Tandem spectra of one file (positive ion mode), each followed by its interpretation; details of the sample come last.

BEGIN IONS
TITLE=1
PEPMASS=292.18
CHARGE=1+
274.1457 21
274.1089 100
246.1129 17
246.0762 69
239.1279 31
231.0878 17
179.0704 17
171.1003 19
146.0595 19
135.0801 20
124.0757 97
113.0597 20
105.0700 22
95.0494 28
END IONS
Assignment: By mass alone: 113.0597 C6H9O2+, 105.0700 C8H9+. RT = 3.1 min

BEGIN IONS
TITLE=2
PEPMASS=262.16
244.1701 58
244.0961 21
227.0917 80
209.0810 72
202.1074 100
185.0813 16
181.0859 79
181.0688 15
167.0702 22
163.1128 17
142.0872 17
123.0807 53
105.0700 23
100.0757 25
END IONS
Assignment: By mass alone: 105.0700 C8H9+, 100.0757 C5H10NO+. RT = 3.6 min

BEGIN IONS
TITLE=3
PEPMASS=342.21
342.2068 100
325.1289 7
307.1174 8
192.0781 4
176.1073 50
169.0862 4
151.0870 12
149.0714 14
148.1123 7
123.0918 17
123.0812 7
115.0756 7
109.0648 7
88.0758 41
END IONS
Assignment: By mass alone: 148.1123 C10H14N+, 123.0918 C7H11N2+, 123.0812 C8H11O+, 115.0756 C6H11O2+, 109.0648 C7H9O+, 88.0758 C4H10NO+. RT = 5.2 min

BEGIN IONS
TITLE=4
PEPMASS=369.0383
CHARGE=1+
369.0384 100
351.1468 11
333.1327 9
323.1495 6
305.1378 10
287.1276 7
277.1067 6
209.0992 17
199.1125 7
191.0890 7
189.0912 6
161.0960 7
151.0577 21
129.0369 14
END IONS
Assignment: Not annotated. RT = 4.5 min

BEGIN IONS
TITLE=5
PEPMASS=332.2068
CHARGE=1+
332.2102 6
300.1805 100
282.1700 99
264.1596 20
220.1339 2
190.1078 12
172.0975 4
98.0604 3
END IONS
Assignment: No annotation. RT = 2.9 min

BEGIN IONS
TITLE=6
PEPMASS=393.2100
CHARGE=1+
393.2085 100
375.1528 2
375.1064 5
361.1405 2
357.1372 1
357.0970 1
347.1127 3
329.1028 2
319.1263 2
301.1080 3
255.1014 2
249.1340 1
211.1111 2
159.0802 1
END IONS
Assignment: Not annotated. RT = 3.6 min

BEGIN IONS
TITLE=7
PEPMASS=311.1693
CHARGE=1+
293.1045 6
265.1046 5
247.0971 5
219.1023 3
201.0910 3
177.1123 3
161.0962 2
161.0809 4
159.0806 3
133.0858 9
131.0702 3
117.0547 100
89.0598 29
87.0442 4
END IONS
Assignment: By mass alone: 133.0858 C6H13O3+, 117.0547 C5H9O3+, 89.0598 C4H9O2+. RT = 3.8 min

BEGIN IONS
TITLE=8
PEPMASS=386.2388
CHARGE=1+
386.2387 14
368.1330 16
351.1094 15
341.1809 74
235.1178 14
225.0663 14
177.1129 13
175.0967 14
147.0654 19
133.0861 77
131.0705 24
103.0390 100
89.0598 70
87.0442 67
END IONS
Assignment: By mass alone: 147.0654 C6H11O4+, 133.0861 C6H13O3+, 131.0705 C6H11O3+, 103.0390 C4H7O3+, 89.0598 C4H9O2+, 87.0442 C4H7O2+. RT = 3.3 min

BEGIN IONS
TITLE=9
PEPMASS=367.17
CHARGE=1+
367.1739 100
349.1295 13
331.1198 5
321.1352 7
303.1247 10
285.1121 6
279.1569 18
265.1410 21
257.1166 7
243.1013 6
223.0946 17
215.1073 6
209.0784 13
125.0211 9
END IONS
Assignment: No annotation. RT = 4.3 min

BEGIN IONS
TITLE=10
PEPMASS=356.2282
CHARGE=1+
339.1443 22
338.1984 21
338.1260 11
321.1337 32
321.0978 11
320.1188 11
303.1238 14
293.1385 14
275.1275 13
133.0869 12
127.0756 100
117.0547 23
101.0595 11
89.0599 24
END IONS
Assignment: By mass alone: 127.0756 C7H11O2+, 117.0547 C5H9O3+, 89.0599 C4H9O2+. RT = 4.6 min

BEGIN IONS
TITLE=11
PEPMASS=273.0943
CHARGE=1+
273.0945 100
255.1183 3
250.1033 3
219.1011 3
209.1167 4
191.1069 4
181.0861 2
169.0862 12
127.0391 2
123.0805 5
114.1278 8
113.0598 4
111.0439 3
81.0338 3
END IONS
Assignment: By mass alone: 123.0805 C8H11O+, 113.0598 C6H9O2+, 111.0439 C6H7O2+, 81.0338 C5H5O+. RT = 4.0 min

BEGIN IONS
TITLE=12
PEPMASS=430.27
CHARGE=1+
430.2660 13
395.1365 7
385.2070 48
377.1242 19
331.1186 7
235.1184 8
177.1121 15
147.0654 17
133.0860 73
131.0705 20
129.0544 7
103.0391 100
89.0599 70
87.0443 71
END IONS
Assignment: By mass alone: 147.0654 C6H11O4+, 133.0860 C6H13O3+, 131.0705 C6H11O3+, 103.0391 C4H7O3+, 89.0599 C4H9O2+, 87.0443 C4H7O2+. RT = 3.6 min

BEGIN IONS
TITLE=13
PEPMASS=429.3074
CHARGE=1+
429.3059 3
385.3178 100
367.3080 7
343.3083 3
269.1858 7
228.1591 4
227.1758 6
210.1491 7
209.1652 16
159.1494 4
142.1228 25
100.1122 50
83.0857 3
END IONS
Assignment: By mass alone: 142.1228 C8H16NO+, 100.1122 C6H14N+. RT = 3.3 min

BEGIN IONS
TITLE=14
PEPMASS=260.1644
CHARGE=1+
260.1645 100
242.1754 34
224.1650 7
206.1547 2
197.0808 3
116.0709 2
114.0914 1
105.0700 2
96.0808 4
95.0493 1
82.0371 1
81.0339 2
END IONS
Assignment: By mass alone: 116.0709 C5H10NO2+, 96.0808 C6H10N+, 81.0339 C5H5O+. RT = 2.7 min

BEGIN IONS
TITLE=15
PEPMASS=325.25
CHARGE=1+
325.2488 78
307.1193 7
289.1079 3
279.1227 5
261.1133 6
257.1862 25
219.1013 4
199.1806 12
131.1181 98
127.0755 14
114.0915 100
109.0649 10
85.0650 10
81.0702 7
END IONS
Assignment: By mass alone: 131.1181 C6H15N2O+, 127.0755 C7H11O2+, 114.0915 C6H12NO+, 109.0649 C7H9O+, 85.0650 C5H9O+, 81.0702 C6H9+. RT = 4.2 min

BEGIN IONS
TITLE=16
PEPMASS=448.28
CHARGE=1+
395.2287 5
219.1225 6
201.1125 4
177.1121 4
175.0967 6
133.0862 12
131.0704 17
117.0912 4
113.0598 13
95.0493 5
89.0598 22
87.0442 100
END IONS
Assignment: By mass alone: 133.0862 C6H13O3+, 131.0704 C6H11O3+, 113.0598 C6H9O2+, 89.0598 C4H9O2+, 87.0442 C4H7O2+. RT = 3.6 min

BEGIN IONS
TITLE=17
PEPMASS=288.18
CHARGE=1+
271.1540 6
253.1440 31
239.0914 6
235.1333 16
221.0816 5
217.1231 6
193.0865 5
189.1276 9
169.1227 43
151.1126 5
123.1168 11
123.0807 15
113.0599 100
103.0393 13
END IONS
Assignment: By mass alone: 169.1227 C10H17O2+, 151.1126 C10H15O+, 123.1168 C9H15+, 123.0807 C8H11O+, 113.0599 C6H9O2+, 103.0393 C4H7O3+. RT = 4.7 min

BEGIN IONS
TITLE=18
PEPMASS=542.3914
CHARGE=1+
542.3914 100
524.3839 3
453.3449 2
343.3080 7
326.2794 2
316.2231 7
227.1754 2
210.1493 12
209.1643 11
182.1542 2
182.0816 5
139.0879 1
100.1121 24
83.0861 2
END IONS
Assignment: By mass alone: 100.1121 C6H14N+, 83.0861 C6H11+. RT = 3.7 min

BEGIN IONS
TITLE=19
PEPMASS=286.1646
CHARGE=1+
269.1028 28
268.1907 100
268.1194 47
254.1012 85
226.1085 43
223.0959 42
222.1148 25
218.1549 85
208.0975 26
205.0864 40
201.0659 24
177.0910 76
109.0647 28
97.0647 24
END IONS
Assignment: By mass alone: 109.0647 C7H9O+, 97.0647 C6H9O+. RT = 3.8 min

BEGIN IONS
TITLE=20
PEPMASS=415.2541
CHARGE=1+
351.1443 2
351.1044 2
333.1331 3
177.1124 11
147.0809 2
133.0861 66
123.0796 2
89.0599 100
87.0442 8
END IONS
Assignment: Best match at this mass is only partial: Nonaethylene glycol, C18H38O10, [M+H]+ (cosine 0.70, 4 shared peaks). By mass alone: 133.0861 C6H13O3+, 89.0599 C4H9O2+, 87.0442 C4H7O2+. RT = 3.9 min

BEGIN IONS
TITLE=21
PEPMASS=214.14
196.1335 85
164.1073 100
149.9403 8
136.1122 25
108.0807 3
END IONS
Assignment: Unknown. RT = 4.8 min

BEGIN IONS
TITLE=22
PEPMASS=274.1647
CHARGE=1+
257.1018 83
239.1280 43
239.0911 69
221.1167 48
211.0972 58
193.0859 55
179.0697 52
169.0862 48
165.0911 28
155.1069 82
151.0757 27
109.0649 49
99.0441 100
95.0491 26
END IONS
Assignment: By mass alone: 155.1069 C9H15O2+, 109.0649 C7H9O+, 99.0441 C5H7O2+, 95.0491 C6H7O+. RT = 3.8 min

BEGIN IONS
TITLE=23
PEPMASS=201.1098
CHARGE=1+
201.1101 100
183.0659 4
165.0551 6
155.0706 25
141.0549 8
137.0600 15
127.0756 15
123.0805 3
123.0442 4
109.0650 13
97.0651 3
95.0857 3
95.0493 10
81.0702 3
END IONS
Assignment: By mass alone: 155.0706 C8H11O3+, 141.0549 C7H9O3+, 127.0756 C7H11O2+. RT = 2.5 min

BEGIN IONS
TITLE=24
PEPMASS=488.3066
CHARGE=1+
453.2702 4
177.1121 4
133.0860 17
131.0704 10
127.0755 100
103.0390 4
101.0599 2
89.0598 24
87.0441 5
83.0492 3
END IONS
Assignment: By mass alone: 133.0860 C6H13O3+, 131.0704 C6H11O3+, 127.0755 C7H11O2+, 89.0598 C4H9O2+. RT = 5.1 min

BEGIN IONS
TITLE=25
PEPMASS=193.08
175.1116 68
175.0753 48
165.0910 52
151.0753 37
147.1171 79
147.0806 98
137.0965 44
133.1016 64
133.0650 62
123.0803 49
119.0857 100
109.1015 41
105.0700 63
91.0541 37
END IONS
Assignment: By mass alone: 133.1016 C10H13+, 119.0857 C9H11+, 105.0700 C8H9+, 91.0541 C7H7+. RT = 4.2 min

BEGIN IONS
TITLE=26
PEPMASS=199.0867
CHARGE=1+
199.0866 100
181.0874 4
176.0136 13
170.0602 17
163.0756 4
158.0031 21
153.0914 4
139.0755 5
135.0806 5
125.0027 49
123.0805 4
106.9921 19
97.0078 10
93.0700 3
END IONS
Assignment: By mass alone: 135.0806 C9H11O+, 123.0805 C8H11O+, 93.0700 C7H9+. RT = 3.1 min

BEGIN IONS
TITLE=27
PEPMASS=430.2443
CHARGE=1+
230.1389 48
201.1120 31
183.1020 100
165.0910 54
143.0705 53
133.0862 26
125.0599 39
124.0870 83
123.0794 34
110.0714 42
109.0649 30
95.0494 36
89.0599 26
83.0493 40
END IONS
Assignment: By mass alone: 143.0705 C7H11O3+, 133.0862 C6H13O3+, 125.0599 C7H9O2+, 124.0870 C6H10N3+, 110.0714 C5H8N3+, 109.0649 C7H9O+, 95.0494 C6H7O+, 89.0599 C4H9O2+, 83.0493 C5H7O+. RT = 5.0 min

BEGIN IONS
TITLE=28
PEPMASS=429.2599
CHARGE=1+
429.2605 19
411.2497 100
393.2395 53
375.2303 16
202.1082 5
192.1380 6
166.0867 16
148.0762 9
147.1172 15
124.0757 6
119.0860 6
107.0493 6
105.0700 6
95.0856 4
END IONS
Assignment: By mass alone: 166.0867 C9H12NO2+, 147.1172 C11H15+, 124.0757 C7H10NO+, 119.0860 C9H11+, 107.0493 C7H7O+, 105.0700 C8H9+. RT = 4.1 min

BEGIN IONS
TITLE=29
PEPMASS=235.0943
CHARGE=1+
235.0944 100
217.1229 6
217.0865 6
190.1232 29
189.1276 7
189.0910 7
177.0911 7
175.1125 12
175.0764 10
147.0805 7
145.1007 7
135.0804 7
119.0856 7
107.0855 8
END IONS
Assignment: By mass alone: 145.1007 C11H13+, 135.0804 C9H11O+, 119.0856 C9H11+, 107.0855 C8H11+. RT = 4.8 min

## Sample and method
Species: Pseudo-nitzschia multiseries
MS platform: Q-Exactive
Preparation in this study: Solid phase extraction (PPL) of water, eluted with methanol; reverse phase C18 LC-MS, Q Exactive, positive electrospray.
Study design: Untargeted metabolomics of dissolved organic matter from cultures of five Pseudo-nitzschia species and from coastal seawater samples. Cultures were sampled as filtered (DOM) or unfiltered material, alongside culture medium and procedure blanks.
Material: culture dissolved organic matter
Extract: filtered (DOM)
Dataset: Pseudonitzschia Metabolomes
